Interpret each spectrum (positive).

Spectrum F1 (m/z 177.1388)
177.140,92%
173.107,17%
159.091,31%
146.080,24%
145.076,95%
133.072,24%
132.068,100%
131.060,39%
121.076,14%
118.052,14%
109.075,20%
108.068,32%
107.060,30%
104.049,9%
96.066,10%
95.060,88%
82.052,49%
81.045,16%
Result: Ion C11H17N2+, likely [M+H]+ of C11H16N2; structure open. Elutes at 333 s.

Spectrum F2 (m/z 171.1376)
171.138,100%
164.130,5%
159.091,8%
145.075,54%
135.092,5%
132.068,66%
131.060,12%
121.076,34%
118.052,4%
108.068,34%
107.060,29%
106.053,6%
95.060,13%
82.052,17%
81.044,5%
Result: No formula scored well. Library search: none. Elutes at 332 s.

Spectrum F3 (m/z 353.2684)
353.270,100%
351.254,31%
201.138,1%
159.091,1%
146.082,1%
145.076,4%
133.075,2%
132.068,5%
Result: Candidate ion formulas, none certain: C22H33N4+ 0.34. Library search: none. Elutes at 333 s.

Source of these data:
Organism or sample type: Spongionella (sponge)
Sample metadata: material: frozen sponge tissue; setting: Solomon Islands; method: C18 reversed phase, positive ESI, Bruker ImpactII Qq-TOF; extract: dichloromethane-methanol (1:1)
Dataset: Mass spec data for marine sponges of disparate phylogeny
Keywords: Marine sponge, Natural products
Accession: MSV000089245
